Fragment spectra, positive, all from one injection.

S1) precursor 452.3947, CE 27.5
89.0603:100 117.0551:81[C5H9O3+] 163.1331:78[C8H19O3+] 145.1226:75[C8H17O2+] 155.0705:62[C8H11O3+] 133.0862:52 317.1962:28 217.1079:25 239.1494:23[C10H23O6+] 107.0708:22[C4H11O3+] 255.1596:19 157.0863:15[C8H13O3+] 57.0707:15[C4H9+] 267.1439:14 71.0863:14[C5H11+] 149.1175:11[C7H17O3+] 149.0235:11 80.9486:11 97.0064:10 59.0500:9[C3H7O+] 261.1334:9 101.0965:8[C6H13O+] 177.1127:6 111.0445:6[C6H7O2+] 161.0814:6[C7H13O4+] 173.0811:6[C8H13O4+] 90.9772:5 121.0868:5[C5H13O3+]
Result: Ion C24H54NO6+, likely [M+NH4]+ of C24H50O6; structure open. A better scan would help confirm this. Confidence 0.75. The spectrum may be mixed. It comes off at 2.8 min.
Structure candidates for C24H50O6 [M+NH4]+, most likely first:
  CCCCCCCCCCCCCCOCCOCCOCCOCCOCCO 21%
  CCCCCCCCCCOCCOCCOCCOCCOCCOCCCC 6%
  other 73%

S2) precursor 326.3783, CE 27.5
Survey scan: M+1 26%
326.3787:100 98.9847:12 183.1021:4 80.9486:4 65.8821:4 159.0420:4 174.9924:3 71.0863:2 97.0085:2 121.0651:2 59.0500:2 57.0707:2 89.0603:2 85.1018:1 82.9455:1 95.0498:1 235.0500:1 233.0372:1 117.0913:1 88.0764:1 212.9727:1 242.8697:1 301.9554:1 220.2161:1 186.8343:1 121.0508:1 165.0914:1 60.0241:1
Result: Best ion formula, uncertain: C22H48N+. This spectrum alone may not be enough to confirm it. It comes off at 2.8 min.

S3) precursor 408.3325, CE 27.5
117.0551:100[C5H9O3+] 251.0471:88 65.9981:37 223.1178:35[C9H19O6+ (loss of C12H27N)] 133.0863:31 195.1231:31[C8H19O5+] 89.0604:30 164.9210:22 311.1049:14 163.0969:11[C7H15O4+] 107.0709:10[C4H11O3+] 222.8795:10 57.0708:9[C4H9+] 73.0292:9[C3H5O2+] 71.0864:8[C5H11+] 90.9772:8 80.9487:7 85.1019:6[C6H13+] 59.0500:6[C3H7O+] 97.0087:5 97.0057:5 191.0917:5[C8H15O5+] 177.1120:4
Result: Best ion formula, uncertain: C21H46NO6+. Class: Carboxylic acids and derivatives. Confidence 0.81. The spectrum may be mixed. It comes off at 2.8 min.

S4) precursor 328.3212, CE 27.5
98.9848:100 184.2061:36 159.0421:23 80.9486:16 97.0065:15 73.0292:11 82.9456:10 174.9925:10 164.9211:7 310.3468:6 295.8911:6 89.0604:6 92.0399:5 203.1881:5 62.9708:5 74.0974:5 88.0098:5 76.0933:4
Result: Fragments with one fitting formula: 89.0604 C4H9O2+, 73.0292 C3H5O2+. The spectrum may be mixed. It comes off at 2.8 min.

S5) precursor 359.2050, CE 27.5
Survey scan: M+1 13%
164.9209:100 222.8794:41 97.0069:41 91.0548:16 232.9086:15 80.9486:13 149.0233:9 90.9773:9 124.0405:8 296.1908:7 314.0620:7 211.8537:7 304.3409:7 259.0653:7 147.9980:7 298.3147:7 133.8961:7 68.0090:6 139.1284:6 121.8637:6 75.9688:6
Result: Best ion formula, uncertain: C21H28NO4+. What was isolated is the M+1 isotope of that ion. It comes off at 2.8 min.

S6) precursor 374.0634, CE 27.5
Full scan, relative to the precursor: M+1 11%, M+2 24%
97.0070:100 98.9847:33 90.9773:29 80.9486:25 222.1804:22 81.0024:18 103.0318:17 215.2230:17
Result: Likely inorganic or metal-containing ion. A better scan would help confirm this. Confidence 0.78. It comes off at 2.8 min.

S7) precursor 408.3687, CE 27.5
117.0551:100[C5H9O3+] 251.0473:71 223.1182:26 195.1231:25[C8H19O5+] 89.0604:22 133.0862:17 163.0970:15[C7H15O4+] 311.1042:13 164.9209:12 57.0708:8[C4H9+] 59.0500:8[C3H7O+] 222.8797:8 80.9486:8 71.0864:7[C5H11+] 87.0446:6[C4H7O2+] 177.1126:5 90.9772:5 161.0813:5[C7H13O4+] 135.0656:4[C5H11O4+] 191.0920:4 97.0082:4 73.0293:4[C3H5O2+]
Result: Best ion formula, uncertain: C22H50NO5+. This spectrum alone may not be enough to confirm it. Confidence 0.57. The spectrum may be mixed. It comes off at 2.8 min.
Structure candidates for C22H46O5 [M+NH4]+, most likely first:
  2-[2-[2-(2-tetradecoxyethoxy)ethoxy]ethoxy]ethanol, CCCCCCCCCCCCCCOCCOCCOCCOCCO 16%
  other 84%

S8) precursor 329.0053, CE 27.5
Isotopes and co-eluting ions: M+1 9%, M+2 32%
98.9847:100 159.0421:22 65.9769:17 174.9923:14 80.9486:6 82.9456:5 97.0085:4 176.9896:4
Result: Best ion formula, uncertain: C9H19Cl3O4P+. What was isolated is the M+2 isotope of that ion. It comes off at 2.8 min.

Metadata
Organism or sample type: Homo sapiens
Mass spectrometer: Thermo Q Exactive Orbitrap
Study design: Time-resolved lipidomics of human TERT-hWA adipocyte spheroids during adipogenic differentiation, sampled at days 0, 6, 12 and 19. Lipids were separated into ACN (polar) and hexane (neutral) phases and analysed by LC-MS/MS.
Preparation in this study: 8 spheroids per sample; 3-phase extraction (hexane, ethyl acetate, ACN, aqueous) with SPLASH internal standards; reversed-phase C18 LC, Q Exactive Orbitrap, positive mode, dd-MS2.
Strain: TERT-hWA
Time: day 12
Extract: hexane phase
Method: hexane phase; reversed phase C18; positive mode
Treatment: adipogenic differentiation cocktail
Material: Adipocyte spheroids
Project: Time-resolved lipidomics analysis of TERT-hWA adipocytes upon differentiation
